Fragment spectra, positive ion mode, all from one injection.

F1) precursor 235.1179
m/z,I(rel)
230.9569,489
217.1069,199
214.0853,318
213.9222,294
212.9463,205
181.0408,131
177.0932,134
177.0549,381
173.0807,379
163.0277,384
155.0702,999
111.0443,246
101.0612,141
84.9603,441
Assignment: The ion is C10H19O6+. A better scan would help confirm this. Much of the strong signal is not assigned to this ion. Retention 0.3 min.

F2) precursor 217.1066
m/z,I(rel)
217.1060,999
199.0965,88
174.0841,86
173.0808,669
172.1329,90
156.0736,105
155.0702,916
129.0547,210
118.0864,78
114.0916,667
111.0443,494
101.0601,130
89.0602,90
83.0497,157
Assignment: Best ion formula, uncertain: C10H17O5+. Class: Carboxylic acids and derivatives. Retention 0.3 min.
Fragment ions: 83.0497 C5H7O+ loss of C5H10O4 | 89.0602 C4H9O2+ loss of C6H8O3 | 101.0601 C5H9O2+ loss of C5H8O3 | 111.0443 C6H7O2+ loss of C4H10O3 | 129.0547 C6H9O3+ loss of C4H8O2 | 155.0702 C8H11O3+ loss of C2H6O2 | 173.0808 C8H13O4+ loss of C2H4O | 199.0965 C10H15O4+ loss of H2O | 217.1060 C10H17O5+ (precursor)

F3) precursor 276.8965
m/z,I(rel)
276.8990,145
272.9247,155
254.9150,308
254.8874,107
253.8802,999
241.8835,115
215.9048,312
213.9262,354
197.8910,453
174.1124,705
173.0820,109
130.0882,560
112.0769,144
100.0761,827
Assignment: Likely inorganic or metal-containing ion. A better scan would help confirm this. Retention 0.3 min.

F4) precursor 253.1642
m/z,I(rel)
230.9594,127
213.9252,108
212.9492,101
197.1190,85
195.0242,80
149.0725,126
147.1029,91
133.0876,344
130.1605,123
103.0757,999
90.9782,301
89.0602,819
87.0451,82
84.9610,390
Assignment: Tentatively 2,5,8,11,14-Pentaoxahexadecan-16-ol, COCCOCCOCCOCCOCCO or a related isomer (C11H24O6, [M+H]+). Retention 0.3 min.
Fragment ions: 87.0451 C4H7O2+ loss of C7H18O4 | 89.0602 C4H9O2+ loss of C7H16O4 | 103.0757 C5H11O2+ loss of C6H14O4 | 133.0876 C6H13O3+ loss of C5H12O3 | 147.1029 C7H15O3+ loss of C4H10O3
Candidates for C11H24O6 [M+H]+, with the chance of each: 2,5,8,11,14-Pentaoxahexadecan-16-ol, COCCOCCOCCOCCOCCO: 37% | not listed: 63%

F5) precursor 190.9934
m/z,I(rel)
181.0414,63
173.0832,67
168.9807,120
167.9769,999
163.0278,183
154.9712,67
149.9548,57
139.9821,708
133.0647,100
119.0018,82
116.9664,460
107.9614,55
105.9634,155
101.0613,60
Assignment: Likely inorganic or metal-containing ion. Retention 0.3 min.

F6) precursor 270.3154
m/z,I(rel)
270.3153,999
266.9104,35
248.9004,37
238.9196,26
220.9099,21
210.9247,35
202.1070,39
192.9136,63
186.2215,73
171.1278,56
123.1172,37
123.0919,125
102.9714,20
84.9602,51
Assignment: The ion is C18H40N+. A better scan would help confirm this. Retention 0.3 min.

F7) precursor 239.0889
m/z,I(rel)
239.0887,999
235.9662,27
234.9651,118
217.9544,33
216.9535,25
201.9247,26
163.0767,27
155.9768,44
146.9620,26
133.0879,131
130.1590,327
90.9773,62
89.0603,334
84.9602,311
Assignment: The ion is C10H16NaO5+. Another ion of the same compound would help confirm this. Retention 0.3 min.

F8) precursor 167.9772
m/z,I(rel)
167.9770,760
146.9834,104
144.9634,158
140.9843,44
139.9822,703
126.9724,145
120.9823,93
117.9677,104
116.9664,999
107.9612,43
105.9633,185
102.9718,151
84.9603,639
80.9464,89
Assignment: Likely inorganic or metal-containing ion. Retention 0.3 min.

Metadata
Organism or sample type: Homo sapiens
MS platform: Q Exactive
Study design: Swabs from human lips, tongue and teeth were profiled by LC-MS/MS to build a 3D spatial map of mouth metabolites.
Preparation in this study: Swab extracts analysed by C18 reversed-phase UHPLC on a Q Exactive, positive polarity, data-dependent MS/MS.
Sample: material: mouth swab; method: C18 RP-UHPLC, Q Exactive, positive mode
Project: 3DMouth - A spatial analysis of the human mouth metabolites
